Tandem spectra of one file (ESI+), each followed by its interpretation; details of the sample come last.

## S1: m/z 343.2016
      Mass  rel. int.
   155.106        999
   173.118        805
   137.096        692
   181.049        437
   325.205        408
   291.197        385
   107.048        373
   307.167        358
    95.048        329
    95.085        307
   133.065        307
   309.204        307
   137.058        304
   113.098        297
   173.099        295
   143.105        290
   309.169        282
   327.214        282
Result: Best ion formula, uncertain: C20H27N2O3+. Retention 232 s.

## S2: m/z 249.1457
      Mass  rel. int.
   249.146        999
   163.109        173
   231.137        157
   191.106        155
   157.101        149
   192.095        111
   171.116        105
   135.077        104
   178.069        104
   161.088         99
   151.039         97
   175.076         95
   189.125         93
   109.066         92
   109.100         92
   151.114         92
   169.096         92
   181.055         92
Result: Best ion formula, uncertain: C13H22NaO3+. A better scan would help confirm this. Retention 222 s.

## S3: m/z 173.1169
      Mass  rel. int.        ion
   155.106        999 C9H15O2+ (loss of H2O)
    95.086        772 C7H11+ (loss of C2H6O3)
   137.094        620
   113.097        340 C7H13O+ (loss of C2H4O2)
   109.100        242 C8H13+ (loss of CH2O2 + H2O)
   127.113        187
    91.054        151 C7H7+ (loss of C2H10O3)
    96.088        143
   113.059        128 C6H9O2+ (loss of C3H8O)
   173.121        108
    89.030         97
   100.089         95
    97.071         94
   110.105         91
   119.088         91
   162.056         86
   155.147         85
   114.102         80
Result: Ion C9H17O3+, likely [M+H]+ of C9H16O3; structure open. Estimated probability 0.89. Retention 230 s.

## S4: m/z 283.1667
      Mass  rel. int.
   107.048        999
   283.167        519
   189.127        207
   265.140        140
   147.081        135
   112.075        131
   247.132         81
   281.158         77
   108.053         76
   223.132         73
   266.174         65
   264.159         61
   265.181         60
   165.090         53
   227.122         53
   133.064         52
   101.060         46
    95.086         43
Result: Ranked ion formulas (unconfirmed): C14H23N2O4+ (score 0.11, explains 60%). Retention 225 s.

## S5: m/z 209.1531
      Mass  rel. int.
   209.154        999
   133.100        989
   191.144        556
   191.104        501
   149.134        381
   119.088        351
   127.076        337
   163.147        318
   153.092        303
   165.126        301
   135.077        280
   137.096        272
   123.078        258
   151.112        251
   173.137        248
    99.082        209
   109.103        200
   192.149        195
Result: Composition C13H21O2+; not identified further. Retention 225 s.

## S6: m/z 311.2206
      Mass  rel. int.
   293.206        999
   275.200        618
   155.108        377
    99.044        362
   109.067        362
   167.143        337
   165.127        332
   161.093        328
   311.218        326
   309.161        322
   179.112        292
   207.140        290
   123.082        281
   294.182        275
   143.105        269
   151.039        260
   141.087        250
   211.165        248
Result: Best ion formula, uncertain: C18H31O4+. Retention 222 s.

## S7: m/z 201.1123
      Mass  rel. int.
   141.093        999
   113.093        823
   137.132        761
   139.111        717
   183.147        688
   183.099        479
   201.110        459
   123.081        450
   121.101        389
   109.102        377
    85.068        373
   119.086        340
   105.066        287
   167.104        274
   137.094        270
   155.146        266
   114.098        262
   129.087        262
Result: Best ion formula, uncertain: C10H17O4+. Much of the strong signal is not assigned to this ion. Retention 221 s.

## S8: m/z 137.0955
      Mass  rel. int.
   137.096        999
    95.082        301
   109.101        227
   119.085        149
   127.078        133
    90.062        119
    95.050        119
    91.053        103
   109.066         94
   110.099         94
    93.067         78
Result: Best ion formula, uncertain: C9H13O+. A better scan would help confirm this. Retention 231 s.

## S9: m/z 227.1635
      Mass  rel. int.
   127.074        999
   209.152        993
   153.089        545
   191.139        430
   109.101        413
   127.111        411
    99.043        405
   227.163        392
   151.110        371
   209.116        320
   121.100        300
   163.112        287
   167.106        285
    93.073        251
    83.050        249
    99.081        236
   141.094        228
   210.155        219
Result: Best ion formula, uncertain: C13H23O3+. Retention 225 s.

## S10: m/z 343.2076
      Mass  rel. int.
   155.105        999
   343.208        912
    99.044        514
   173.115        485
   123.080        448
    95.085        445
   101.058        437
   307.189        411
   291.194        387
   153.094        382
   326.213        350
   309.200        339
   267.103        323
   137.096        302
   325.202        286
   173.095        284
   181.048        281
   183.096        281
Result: Small ions: 99.044 C5H7O2+. Retention 229 s.

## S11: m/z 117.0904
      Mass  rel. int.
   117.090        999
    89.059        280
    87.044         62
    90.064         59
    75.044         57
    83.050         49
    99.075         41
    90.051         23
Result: Composition C6H13O2+; not identified further. A better scan would help confirm this. Retention 222 s.

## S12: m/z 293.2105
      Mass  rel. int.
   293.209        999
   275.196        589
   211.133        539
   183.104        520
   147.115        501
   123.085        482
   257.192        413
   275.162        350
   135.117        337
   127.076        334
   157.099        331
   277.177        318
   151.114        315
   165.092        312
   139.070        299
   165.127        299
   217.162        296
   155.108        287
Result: Composition C18H29O3+; not identified further. A better scan would help confirm this. Much of the strong signal is not assigned to this ion. Retention 222 s.

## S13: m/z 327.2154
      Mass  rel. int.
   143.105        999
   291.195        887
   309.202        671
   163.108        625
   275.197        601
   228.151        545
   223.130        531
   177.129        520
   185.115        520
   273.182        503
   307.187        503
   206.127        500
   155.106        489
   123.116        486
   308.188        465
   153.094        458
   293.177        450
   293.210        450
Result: Best ion formula, uncertain: C18H31O5+. A better scan would help confirm this. Retention 224 s.

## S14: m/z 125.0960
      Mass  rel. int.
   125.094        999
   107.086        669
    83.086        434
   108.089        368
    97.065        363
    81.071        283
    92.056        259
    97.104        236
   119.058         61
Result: Precursor loses H2O to 107.086, C2H4 to 97.065, C2H2O to 83.086. Small ions: 107.086 C8H11+, 97.065 C6H9O+, 83.086 C6H11+, 81.071 C6H9+. Retention 221 s.

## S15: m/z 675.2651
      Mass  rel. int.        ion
   151.038        999  C8H7O3+
   181.049        541  C9H9O4+
   313.090        354 C14H17O8+
   152.046        203
   327.162        185
   407.202        170
   211.118        169 C8H19O6+
   351.212        158  C27H27+
   169.050        153  C8H9O4+
   123.041        142
   107.048        130
   343.108        125
   347.190        122
   349.200        122 C20H29O5+
   375.214        120
   391.212        120 C22H31O6+
   341.114        116
   597.339        113
Result: Best ion formula, uncertain: C34H43O14+. Estimated probability 0.81. Retention 230 s.
Structure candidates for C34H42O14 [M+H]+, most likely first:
  19% COc1cc(CC(CO)C(CO)Cc2ccc(OC3OC(COC(=O)c4ccc(O)c(OC)c4)C(O)C(O)C3O)c(OC)c2)ccc1O
  3% COc1ccc(C(=O)OCC2OC(Oc3ccc(CC(CO)C(CO)Cc4ccc(O)c(OC)c4)cc3OC)C(O)C(O)C2O)c(O)c1 (in silico)
  78% other

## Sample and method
Listed for the study as a whole: Homo sapiens, environmental samples
Acquired on: maXis
Preparation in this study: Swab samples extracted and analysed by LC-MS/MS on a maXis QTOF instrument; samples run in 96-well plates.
Material: house floor surface
Dataset: Amazon skin and environmental samples
